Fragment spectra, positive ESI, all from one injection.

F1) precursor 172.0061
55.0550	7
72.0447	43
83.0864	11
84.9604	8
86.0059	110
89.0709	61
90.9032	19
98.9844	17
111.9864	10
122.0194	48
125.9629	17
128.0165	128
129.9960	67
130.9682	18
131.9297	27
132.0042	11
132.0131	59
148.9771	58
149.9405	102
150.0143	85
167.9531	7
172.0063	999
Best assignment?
Likely formula C6H5NO3S ([M+H]+, ion C6H6NO3S+). Elutes at 1.2 min.

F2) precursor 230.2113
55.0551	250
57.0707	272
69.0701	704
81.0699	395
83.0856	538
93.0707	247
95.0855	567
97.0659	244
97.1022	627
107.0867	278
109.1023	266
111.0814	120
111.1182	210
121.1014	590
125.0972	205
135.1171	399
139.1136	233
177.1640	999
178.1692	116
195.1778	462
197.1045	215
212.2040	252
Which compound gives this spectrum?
Likely formula C13H27NO2 ([M+H]+, ion C13H28NO2+). Likely class: Fatty Acyls. Elutes at 3.9 min.
Structure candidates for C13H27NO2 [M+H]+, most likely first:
- NC(=O)CCCCCCCCCCCCO (in silico) (7%)
- 13-amino-tridecanoic acid, NCCCCCCCCCCCCC(=O)O (5%)
- 12-aminotridecanoic acid, CC(N)CCCCCCCCCCC(=O)O (5%)
- none of these (83%)
Peak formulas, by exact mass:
- m/z 177.1640 C13H21+ (2 H2O + NH3 lost)
- m/z 135.1171 C10H15+ (C3H13NO2 lost)
- m/z 125.0972 C8H13O+
- m/z 121.1014 C9H13+
- m/z 111.0814 C7H11O+
- m/z 97.1022 C7H13+
- m/z 95.0855 C7H11+
- m/z 93.0707 C7H9+
- m/z 83.0856 C6H11+
- m/z 81.0699 C6H9+
- m/z 69.0701 C5H9+
- m/z 57.0707 C4H9+
- m/z 55.0551 C4H7+

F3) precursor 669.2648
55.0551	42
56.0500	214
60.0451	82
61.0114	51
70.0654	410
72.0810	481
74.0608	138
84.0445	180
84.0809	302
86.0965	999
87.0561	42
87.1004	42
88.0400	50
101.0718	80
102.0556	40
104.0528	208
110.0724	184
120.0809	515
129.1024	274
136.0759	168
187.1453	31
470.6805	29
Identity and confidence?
Small ions: 120.0809 C8H10N+, 101.0718 C4H9N2O+, 88.0400 C3H6NO2+, 86.0965 C5H12N+, 84.0809 C5H10N+, 84.0445 C4H6NO+, 74.0608 C3H8NO+, 72.0810 C4H10N+, 70.0654 C4H8N+, 60.0451 C2H6NO+, 56.0500 C3H6N+. Formula: undetermined. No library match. Elutes at 4.0 min.

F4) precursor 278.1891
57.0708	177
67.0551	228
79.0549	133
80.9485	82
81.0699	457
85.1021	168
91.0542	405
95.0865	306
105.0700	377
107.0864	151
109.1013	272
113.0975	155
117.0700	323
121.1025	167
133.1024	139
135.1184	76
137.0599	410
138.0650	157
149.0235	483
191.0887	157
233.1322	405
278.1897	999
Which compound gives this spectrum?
Ion formula C20H24N+; adduct and structure open. Likely class: Dibenzocycloheptenes. Elutes at 4.5 min.
Peak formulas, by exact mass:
- m/z 278.1897 C20H24N+ (precursor)
- m/z 233.1322 C18H17+ (C2H7N lost)
- m/z 117.0700 C9H9+
- m/z 109.1013 C8H13+
- m/z 107.0864 C8H11+
- m/z 105.0700 C8H9+
- m/z 95.0865 C7H11+
- m/z 91.0542 C7H7+
- m/z 85.1021 C6H13+
- m/z 81.0699 C6H9+
- m/z 79.0549 C6H7+
- m/z 67.0551 C5H7+
- m/z 57.0708 C4H9+

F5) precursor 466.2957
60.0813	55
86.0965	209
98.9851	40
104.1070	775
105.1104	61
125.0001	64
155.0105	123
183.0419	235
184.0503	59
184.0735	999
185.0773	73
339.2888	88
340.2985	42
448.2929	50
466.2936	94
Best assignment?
Likely formula C22H44NO7P ([M+H]+, ion C22H45NO7P+). Likely class: Glycerophospholipids. Elutes at 4.6 min.
Peak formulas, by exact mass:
- m/z 466.2936 C22H45NO7P+ (precursor)
- m/z 339.2888 C21H39O3+
- m/z 184.0735 C5H15NO4P+
- m/z 183.0419 C5H12O5P+
- m/z 155.0105 C3H8O5P+
- m/z 125.0001 C2H6O4P+
- m/z 104.1070 C5H14NO+
- m/z 86.0965 C5H12N+
- m/z 60.0813 C3H10N+

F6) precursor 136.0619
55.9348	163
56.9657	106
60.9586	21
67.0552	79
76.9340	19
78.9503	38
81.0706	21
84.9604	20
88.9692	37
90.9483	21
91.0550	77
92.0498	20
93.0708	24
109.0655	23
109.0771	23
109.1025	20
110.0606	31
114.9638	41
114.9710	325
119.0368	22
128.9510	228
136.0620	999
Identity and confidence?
Ion formula probably C5H6N5+. Elutes at 1.4 min.

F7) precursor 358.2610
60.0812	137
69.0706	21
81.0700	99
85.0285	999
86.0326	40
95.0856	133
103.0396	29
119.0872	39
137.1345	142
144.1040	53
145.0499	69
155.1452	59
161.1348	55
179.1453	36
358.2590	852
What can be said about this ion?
Likely formula C19H35NO5 ([M+H]+, ion C19H36NO5+). A better scan would help confirm this. Elutes at 3.8 min.
Peak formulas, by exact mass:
- m/z 358.2590 C19H36NO5+ (precursor)
- m/z 145.0499 C6H9O4+
- m/z 95.0856 C7H11+
- m/z 85.0285 C4H5O2+
- m/z 81.0700 C6H9+
- m/z 60.0812 C3H10N+

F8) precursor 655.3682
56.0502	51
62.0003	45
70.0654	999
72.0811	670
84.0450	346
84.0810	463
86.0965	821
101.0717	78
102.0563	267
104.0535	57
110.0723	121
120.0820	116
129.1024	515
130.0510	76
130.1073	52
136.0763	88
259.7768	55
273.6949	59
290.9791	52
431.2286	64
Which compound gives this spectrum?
Small ions: 136.0763 C8H10NO+, 101.0717 C4H9N2O+, 86.0965 C5H12N+, 84.0810 C5H10N+, 84.0450 C4H6NO+, 72.0811 C4H10N+, 70.0654 C4H8N+, 56.0502 C3H6N+. Formula: undetermined. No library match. Elutes at 3.1 min.

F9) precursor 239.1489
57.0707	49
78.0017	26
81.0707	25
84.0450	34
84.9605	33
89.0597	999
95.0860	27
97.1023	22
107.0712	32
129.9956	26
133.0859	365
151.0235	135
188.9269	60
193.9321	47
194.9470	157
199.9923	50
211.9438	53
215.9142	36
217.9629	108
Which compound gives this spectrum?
Tentatively pentaethylene glycol, OCCOCCOCCOCCOCCO or a related isomer (C10H22O6, [M+H]+). Elutes at 1.0 min.
Structure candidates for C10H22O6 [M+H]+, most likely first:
- pentaethylene glycol, OCCOCCOCCOCCOCCO (44%)
- none of these (56%)
Peak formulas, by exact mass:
- m/z 133.0859 C6H13O3+
- m/z 89.0597 C4H9O2+
- m/z 57.0707 C4H9+

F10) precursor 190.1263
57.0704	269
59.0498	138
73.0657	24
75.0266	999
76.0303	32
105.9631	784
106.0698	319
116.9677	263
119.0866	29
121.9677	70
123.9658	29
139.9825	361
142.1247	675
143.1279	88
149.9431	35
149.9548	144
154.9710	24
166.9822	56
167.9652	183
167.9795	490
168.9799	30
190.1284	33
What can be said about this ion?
Ion formula probably C9H20NOS+. This spectrum alone may not be enough to confirm it. Elutes at 3.4 min.

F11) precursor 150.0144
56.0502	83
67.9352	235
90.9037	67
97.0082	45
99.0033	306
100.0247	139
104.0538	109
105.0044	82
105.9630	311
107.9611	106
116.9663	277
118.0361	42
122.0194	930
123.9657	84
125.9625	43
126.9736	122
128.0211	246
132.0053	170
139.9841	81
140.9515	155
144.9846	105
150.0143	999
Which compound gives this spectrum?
Neutral losses: CO to 122.0194. Formula: undetermined. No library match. Elutes at 1.3 min.

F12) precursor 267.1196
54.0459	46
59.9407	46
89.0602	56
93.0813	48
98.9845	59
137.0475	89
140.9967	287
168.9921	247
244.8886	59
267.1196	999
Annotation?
Ion formula probably C12H20NaO5+. Another ion of the same compound would help confirm this. Elutes at 3.0 min.

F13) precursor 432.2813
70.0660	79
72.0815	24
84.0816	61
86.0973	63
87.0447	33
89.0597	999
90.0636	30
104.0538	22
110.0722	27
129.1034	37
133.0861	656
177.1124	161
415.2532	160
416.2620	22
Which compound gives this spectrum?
Likely Nonaethylene glycol, OCCOCCOCCOCCOCCOCCOCCOCCOCCO (C18H38O10, [M+NH4]+). Likely class: Organooxygen compounds. Elutes at 2.2 min.
Structure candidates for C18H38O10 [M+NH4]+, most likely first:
- Nonaethylene glycol, OCCOCCOCCOCCOCCOCCOCCOCCOCCO (86%)
- none of these (14%)
Peak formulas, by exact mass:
- m/z 415.2532 C18H39O10+ (NH3 lost)
- m/z 177.1124 C8H17O4+ (piece *CCOCCOCCOCCO)
- m/z 133.0861 C6H13O3+ (piece *CCOCCOCCO)
- m/z 89.0597 C4H9O2+ (piece *CCOCCO)

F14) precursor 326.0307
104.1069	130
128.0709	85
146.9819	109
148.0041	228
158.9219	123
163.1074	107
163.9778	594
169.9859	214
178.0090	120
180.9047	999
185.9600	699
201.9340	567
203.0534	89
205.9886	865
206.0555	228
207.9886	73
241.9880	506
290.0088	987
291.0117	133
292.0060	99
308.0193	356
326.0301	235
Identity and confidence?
Neutral losses: H2O to 308.0193, 2 H2O to 290.0088, C6H10O5 to 163.9778. Small ions: 104.1069 C5H14NO+. Formula: undetermined. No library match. Elutes at 0.4 min.

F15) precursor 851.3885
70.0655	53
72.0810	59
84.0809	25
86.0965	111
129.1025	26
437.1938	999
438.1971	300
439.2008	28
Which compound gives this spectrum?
Small ions: 86.0965 C5H12N+, 72.0810 C4H10N+, 70.0655 C4H8N+. Formula: undetermined. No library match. Elutes at 4.9 min.

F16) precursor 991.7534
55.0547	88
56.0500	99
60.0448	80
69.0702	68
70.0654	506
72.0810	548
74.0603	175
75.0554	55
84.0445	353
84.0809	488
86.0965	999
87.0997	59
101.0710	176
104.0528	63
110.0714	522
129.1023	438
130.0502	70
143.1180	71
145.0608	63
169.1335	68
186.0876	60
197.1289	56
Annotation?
Small ions: 145.0608 C5H9N2O3+, 130.0502 C5H8NO3+, 101.0710 C4H9N2O+, 86.0965 C5H12N+, 84.0809 C5H10N+, 84.0445 C4H6NO+, 75.0554 C2H7N2O+, 74.0603 C3H8NO+, 72.0810 C4H10N+, 70.0654 C4H8N+, 69.0702 C5H9+, 60.0448 C2H6NO+, 56.0500 C3H6N+, 55.0547 C4H7+. Formula: undetermined. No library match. Elutes at 2.9 min.

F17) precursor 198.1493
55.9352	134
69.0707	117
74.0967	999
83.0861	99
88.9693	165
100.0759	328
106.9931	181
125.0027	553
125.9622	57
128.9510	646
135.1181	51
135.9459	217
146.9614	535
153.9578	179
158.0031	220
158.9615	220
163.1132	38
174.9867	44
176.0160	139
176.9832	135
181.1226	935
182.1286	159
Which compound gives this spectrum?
Ion formula C11H20NO2+; adduct and structure open. Some main peaks are unassigned, so the spectrum may be mixed. Elutes at 3.9 min.

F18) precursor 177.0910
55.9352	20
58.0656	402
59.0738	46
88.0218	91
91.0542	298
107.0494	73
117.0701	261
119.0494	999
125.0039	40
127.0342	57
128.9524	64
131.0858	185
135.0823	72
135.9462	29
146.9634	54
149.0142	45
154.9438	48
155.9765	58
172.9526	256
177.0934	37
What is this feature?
Ion formula C11H13O2+; adduct and structure open. A better scan would help confirm this. Elutes at 2.6 min.
Peak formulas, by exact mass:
- m/z 131.0858 C10H11+ (CH2O2 lost)
- m/z 119.0494 C8H7O+ (C3H6O lost)
- m/z 117.0701 C9H9+ (C2H4O2 lost)
- m/z 107.0494 C7H7O+ (C4H6O lost)
- m/z 91.0542 C7H7+ (C4H6O2 lost)

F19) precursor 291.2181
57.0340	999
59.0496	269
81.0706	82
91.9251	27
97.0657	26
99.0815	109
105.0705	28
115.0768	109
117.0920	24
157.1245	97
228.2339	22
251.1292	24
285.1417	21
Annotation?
Tentatively C=CCOCC(C)OCC(C)OCC(C)OCC(C)O or a related isomer (C15H30O5, [M+H]+). Elutes at 3.7 min.
Structure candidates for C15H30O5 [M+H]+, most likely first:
- C=CCOCC(C)OCC(C)OCC(C)OCC(C)O (40%)
- 2-[2-[2-(2-prop-2-enoxypropoxy)propoxy]propoxy]propan-1-ol, C=CCOC(C)COC(C)COC(C)COC(C)CO (18%)
- none of these (42%)
Peak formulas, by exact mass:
- m/z 99.0815 C6H11O+
- m/z 81.0706 C6H9+
- m/z 59.0496 C3H7O+
- m/z 57.0340 C3H5O+

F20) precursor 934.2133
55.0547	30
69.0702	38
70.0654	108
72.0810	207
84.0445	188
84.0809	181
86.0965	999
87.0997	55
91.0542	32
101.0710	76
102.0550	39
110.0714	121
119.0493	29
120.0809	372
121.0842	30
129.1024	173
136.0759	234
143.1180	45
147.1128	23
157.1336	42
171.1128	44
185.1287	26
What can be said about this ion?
Small ions: 120.0809 C8H10N+, 101.0710 C4H9N2O+, 86.0965 C5H12N+, 84.0809 C5H10N+, 84.0445 C4H6NO+, 72.0810 C4H10N+, 70.0654 C4H8N+. Formula: undetermined. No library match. Elutes at 4.2 min.

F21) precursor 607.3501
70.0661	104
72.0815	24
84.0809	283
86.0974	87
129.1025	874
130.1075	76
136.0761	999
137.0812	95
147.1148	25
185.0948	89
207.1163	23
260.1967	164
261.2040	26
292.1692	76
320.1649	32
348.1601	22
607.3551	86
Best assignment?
Small ions: 136.0761 C8H10NO+, 86.0974 C5H12N+, 84.0809 C5H10N+, 70.0661 C4H8N+. Formula: undetermined. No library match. Elutes at 2.5 min.

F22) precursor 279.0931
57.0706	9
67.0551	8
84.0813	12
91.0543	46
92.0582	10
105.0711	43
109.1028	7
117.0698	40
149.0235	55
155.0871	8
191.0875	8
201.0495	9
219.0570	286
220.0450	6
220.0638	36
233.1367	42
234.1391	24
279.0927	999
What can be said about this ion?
Ion formula probably C18H16OP+. Elutes at 4.2 min.

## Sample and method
Organism: Mus musculus
Mass spectrometer: Q-Exactive
Study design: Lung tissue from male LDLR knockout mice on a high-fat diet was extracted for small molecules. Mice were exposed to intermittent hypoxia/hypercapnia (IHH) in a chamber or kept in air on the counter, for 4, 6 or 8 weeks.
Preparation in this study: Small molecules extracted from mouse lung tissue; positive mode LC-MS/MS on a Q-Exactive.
Run details: medium: high-fat diet; material: lung tissue; genotype: LDLR knockout; method: positive mode LC-MS/MS, Q-Exactive
Data set: Mouse Lung Tissue Extract
